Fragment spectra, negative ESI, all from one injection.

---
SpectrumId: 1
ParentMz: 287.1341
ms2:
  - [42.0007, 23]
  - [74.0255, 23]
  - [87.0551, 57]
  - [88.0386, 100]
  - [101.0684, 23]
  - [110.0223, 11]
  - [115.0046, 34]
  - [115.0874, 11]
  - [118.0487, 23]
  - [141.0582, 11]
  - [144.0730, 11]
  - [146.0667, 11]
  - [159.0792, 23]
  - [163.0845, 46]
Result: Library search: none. No confident formula. By mass alone: 115.0874 C5H11N2O-, 115.0046 C4H3O4-, 87.0551 C3H7N2O-, 74.0255 C2H4NO2-. Commonly read as 74.0255 (glycinate), though other structures fit. RT = 351 s

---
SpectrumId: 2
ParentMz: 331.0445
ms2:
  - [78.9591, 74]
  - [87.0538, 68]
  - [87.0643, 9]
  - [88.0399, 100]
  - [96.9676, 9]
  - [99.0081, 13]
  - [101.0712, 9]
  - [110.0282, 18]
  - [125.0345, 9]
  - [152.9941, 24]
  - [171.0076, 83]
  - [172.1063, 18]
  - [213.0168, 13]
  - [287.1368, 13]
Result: C9H16O11P-; most likely C9H17O11P as [M-H]-. No structure assigned. Some main peaks are unassigned, so the spectrum may be mixed. The spectrum may be mixed. RT = 351 s

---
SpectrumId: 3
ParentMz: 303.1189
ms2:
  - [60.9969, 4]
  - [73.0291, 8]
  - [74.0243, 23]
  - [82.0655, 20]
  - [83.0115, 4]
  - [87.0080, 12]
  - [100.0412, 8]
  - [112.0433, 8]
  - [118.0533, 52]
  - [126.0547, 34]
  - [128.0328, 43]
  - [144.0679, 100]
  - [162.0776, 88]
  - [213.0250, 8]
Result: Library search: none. No confident formula. By mass alone: 100.0412 C4H6NO2-, 87.0080 C3H3O3-, 74.0243 C2H4NO2-, 73.0291 C3H5O2-. Commonly read as 74.0243 (glycinate), though other structures fit. RT = 352 s

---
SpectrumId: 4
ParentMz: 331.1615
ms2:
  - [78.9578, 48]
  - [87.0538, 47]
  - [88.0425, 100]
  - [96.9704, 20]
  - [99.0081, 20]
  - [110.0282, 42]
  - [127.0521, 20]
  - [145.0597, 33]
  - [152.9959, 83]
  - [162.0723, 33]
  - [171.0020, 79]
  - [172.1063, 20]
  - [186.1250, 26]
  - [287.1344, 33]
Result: Ion formula probably C13H23N4O6-. This spectrum alone may not be enough to confirm it. Some main peaks are unassigned, so the spectrum may be mixed. RT = 352 s

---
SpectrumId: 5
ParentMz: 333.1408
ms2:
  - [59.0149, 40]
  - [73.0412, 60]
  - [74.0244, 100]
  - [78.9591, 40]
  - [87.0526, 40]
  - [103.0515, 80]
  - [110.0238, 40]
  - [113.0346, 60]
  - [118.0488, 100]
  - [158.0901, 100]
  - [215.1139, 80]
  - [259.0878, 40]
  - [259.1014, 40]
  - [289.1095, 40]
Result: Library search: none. No confident formula. By mass alone: 113.0346 C4H5N2O2-, 74.0244 C2H4NO2-, 73.0412 C2H5N2O-, 59.0149 C2H3O2-. Commonly read as 74.0244 (glycinate), though other structures fit. RT = 352 s

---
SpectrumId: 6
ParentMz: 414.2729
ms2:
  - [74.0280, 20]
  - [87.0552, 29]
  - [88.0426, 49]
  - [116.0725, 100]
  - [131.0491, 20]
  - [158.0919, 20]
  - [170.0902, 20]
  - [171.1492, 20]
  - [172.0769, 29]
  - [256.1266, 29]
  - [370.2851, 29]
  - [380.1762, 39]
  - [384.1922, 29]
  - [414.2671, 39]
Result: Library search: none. No confident formula. By mass alone: 116.0725 C5H10NO2-, 87.0552 C3H7N2O-. RT = 352 s

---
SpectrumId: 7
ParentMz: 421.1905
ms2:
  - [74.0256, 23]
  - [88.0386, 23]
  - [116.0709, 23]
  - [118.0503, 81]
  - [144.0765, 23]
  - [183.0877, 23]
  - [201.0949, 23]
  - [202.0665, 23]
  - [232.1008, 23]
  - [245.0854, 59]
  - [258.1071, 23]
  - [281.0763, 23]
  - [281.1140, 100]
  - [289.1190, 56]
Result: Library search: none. No confident formula. By mass alone: 144.0765 C5H10N3O2-, 118.0503 C4H8NO3-, 116.0709 C5H10NO2-, 74.0256 C2H4NO2-. Commonly read as 74.0256 (glycinate), though other structures fit. RT = 352 s

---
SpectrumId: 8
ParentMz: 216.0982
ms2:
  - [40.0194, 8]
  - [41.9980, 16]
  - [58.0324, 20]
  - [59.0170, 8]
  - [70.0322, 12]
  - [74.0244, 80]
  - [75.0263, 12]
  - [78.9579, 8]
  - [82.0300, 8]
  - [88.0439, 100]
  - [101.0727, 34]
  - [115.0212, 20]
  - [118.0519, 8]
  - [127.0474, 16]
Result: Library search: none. No confident formula. By mass alone: 101.0727 C4H9N2O-, 82.0300 C4H4NO-, 74.0244 C2H4NO2-, 40.0194 C2H2N-. Commonly read as 74.0244 (glycinate), though other structures fit. RT = 353 s

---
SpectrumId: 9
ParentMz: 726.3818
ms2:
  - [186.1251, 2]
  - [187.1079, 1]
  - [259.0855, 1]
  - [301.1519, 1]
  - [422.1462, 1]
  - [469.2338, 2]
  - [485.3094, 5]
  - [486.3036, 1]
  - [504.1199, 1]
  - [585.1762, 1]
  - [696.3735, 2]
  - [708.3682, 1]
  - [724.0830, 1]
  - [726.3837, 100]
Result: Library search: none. No confident formula. Losses from the precursor: H2O to 708.3682, CH2O to 696.3735. RT = 353 s

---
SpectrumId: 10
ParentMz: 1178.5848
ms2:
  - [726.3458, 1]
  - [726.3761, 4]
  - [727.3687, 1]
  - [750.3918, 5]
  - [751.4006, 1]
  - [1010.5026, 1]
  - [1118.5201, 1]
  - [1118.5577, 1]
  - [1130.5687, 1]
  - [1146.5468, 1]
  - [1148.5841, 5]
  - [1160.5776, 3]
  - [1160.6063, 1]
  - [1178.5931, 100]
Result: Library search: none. No confident formula. Losses from the precursor: H2O to 1160.5776, C2H4O2 to 1118.5577. RT = 353 s

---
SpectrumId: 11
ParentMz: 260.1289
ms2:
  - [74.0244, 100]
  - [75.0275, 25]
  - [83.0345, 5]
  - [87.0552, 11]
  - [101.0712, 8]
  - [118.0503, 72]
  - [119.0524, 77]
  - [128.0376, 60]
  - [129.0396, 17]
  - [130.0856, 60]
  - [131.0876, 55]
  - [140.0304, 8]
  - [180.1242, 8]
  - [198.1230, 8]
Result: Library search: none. No confident formula. By mass alone: 131.0876 C10H11-, 101.0712 C4H9N2O-, 87.0552 C3H7N2O-, 74.0244 C2H4NO2-. Commonly read as 74.0244 (glycinate), though other structures fit. RT = 354 s

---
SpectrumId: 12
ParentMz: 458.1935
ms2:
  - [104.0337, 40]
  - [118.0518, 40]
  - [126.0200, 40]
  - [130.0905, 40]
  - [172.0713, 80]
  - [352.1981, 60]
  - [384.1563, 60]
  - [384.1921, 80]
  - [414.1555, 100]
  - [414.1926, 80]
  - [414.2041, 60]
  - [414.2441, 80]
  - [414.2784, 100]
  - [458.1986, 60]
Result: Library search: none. No confident formula. Losses from the precursor: CO2 to 414.2041, C2H2O3 to 384.1921. By mass alone: 172.0713 C6H10N3O3-, 126.0200 C5H4NO3-. RT = 354 s

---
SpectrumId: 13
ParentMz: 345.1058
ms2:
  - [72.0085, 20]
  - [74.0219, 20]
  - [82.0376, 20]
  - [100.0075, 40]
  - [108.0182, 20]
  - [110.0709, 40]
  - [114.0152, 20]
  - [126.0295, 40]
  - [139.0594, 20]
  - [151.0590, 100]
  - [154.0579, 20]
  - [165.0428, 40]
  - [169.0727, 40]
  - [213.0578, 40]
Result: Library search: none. No confident formula. Losses from the precursor: C6H8O6 to 169.0727, C6H12O6 to 165.0428. By mass alone: 72.0085 C2H2NO2-. RT = 354 s

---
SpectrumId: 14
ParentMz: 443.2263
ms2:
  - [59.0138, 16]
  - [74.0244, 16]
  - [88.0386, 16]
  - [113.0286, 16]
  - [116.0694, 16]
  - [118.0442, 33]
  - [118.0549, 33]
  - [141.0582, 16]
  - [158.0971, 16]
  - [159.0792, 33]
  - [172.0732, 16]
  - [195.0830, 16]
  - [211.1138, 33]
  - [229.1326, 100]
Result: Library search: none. No confident formula. By mass alone: 158.0971 C11H12N-, 74.0244 C2H4NO2-, 59.0138 C2H3O2-. Commonly read as 74.0244 (glycinate), though other structures fit. RT = 354 s

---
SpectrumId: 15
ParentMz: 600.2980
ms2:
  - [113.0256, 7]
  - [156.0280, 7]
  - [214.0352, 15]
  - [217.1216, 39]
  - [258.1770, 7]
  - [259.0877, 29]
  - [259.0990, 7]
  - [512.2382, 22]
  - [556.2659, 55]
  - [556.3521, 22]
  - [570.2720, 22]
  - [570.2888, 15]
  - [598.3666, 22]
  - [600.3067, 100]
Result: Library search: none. No confident formula. Losses from the precursor: CH2O to 570.2888. By mass alone: 113.0256 C5H5O3-. RT = 355 s

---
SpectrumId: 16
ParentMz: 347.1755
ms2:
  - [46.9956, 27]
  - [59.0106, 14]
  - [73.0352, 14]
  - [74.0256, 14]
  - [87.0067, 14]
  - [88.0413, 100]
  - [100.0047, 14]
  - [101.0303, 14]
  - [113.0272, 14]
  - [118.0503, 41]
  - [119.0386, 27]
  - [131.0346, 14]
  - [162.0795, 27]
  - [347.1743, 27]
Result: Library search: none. Ranked ion formulas (unconfirmed): C14H27N4O4S- (92% of fragment height). By mass alone: 118.0503 C4H8NO3-, 100.0047 C3H2NO3-, 88.0413 C3H6NO2-, 74.0256 C2H4NO2-. RT = 355 s

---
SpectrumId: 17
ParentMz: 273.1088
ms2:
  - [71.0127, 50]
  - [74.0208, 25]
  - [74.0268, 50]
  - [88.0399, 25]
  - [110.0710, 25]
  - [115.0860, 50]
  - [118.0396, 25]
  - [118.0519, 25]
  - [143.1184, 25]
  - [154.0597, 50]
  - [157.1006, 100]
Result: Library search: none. No confident formula. By mass alone: 88.0399 C3H6NO2-, 71.0127 C3H3O2-. RT = 356 s

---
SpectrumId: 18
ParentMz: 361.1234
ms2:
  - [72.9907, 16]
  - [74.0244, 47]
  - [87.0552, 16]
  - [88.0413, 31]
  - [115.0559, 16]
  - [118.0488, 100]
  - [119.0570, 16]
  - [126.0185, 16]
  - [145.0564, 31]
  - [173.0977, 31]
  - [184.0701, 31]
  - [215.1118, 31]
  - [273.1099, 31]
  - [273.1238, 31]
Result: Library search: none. No confident formula. By mass alone: 115.0559 C9H7-, 88.0413 C3H6NO2-, 87.0552 C3H7N2O-, 74.0244 C2H4NO2-. Commonly read as 74.0244 (glycinate), though other structures fit. RT = 356 s

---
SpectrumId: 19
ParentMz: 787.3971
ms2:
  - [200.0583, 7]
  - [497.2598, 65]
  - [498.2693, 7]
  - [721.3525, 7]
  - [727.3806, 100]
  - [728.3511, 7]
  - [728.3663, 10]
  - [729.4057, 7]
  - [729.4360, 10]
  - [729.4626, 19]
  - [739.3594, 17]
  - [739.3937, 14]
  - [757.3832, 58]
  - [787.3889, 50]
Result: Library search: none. No confident formula. Losses from the precursor: CH2O to 757.3832, CH4S to 739.3937. RT = 357 s

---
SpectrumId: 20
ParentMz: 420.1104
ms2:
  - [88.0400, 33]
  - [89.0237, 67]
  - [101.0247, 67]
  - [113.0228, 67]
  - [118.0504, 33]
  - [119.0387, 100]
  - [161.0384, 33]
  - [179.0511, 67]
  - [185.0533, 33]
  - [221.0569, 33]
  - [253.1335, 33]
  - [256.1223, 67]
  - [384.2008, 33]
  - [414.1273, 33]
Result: Ion formula probably C14H25ClNO11-. What was isolated is the M+2 isotope of that ion. Estimated probability 0.63. RT = 357 s

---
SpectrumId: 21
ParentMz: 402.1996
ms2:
  - [74.0268, 11]
  - [88.0426, 41]
  - [101.0204, 5]
  - [101.0685, 5]
  - [101.0741, 5]
  - [110.0282, 5]
  - [114.0183, 5]
  - [118.0503, 11, "C4H8NO3-"]
  - [124.0420, 5]
  - [145.0632, 16, "C8H7N3-•"]
  - [158.0955, 100]
  - [172.1120, 16, "C12H14N-"]
  - [216.0960, 11]
  - [358.1698, 56]
Result: Ion formula probably C16H28N5O7-. Estimated probability 0.58. RT = 358 s.
Structure candidates for C16H29N5O7 [M-H]-, most likely first: CC(N)C(=O)NC(C)C(=O)NC(C(=O)NC(C)C(=O)NC(C)C(=O)O)C(C)O 15%; CC(NC(=O)CNC(=O)C(NC(=O)C(N)C(C)O)C(C)C)C(=O)NCC(=O)O (in silico) 3%; none of these 82%

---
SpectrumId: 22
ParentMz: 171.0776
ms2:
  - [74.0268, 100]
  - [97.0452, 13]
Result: Ion formula probably C7H11N2O3-. Another ion of the same compound would help confirm this. Some main peaks are unassigned, so the spectrum may be mixed. RT = 359 s

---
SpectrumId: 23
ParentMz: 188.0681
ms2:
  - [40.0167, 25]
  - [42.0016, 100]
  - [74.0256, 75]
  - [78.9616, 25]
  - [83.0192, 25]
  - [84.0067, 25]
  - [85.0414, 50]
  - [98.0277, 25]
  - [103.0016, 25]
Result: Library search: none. No confident formula. By mass alone: 85.0414 C3H5N2O-, 74.0256 C2H4NO2-. Commonly read as 74.0256 (glycinate), though other structures fit. The spectrum may be mixed. RT = 359 s

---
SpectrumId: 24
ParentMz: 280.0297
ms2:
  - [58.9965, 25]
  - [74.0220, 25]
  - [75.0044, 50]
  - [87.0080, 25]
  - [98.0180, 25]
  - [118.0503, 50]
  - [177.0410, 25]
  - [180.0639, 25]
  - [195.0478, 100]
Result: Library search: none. No confident formula. By mass alone: 118.0503 C4H8NO3-, 87.0080 C3H3O3-. RT = 359 s

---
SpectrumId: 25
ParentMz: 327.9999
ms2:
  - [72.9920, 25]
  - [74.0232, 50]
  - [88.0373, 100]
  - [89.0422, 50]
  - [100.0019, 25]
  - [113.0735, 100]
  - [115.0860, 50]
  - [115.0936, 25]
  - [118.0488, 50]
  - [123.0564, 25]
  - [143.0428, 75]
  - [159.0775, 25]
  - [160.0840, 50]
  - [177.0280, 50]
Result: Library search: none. No confident formula. By mass alone: 72.9920 C2HO3-. The spectrum may be mixed. RT = 359 s

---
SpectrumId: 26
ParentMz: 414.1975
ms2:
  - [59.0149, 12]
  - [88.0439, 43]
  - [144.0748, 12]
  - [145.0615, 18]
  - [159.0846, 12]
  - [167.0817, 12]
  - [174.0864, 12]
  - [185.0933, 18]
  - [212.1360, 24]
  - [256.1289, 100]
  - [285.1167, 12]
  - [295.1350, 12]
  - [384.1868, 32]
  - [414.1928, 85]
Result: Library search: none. No confident formula. Losses from the precursor: CH2O to 384.1868. By mass alone: 59.0149 C2H3O2-. RT = 360 s

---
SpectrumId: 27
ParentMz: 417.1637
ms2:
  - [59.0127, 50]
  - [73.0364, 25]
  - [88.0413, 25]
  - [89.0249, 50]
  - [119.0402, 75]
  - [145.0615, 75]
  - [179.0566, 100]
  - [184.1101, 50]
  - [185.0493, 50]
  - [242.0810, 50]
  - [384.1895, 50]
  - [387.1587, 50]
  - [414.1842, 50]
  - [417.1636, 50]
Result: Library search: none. No confident formula. By mass alone: 89.0249 C3H5O3-, 88.0413 C3H6NO2-, 59.0127 C2H3O2-. Commonly read as 89.0249 (lactate), though other structures fit. RT = 360 s

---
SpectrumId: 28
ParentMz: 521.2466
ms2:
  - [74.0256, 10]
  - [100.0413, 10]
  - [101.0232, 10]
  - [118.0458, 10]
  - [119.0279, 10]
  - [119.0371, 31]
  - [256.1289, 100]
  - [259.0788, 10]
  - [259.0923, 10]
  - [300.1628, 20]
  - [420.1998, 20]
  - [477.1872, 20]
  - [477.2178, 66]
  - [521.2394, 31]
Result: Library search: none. Ranked ion formulas (unconfirmed): C21H37N4O11- (87% of fragment height). By mass alone: 100.0413 C4H6NO2-, 74.0256 C2H4NO2-. RT = 360 s

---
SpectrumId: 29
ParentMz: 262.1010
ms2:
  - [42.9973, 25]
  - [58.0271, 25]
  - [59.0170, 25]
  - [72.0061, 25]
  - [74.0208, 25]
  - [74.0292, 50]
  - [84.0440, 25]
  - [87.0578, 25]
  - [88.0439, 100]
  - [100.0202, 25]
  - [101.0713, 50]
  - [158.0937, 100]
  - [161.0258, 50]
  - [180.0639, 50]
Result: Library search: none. No confident formula. By mass alone: 101.0713 C4H9N2O-. The spectrum may be mixed. RT = 360 s

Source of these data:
Organism or sample type: Homo sapiens
MS platform: ABI Sciex 6600 TripleTOF
Strain: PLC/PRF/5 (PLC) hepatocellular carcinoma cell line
Genotype: wild type
Material: Cultured cells
This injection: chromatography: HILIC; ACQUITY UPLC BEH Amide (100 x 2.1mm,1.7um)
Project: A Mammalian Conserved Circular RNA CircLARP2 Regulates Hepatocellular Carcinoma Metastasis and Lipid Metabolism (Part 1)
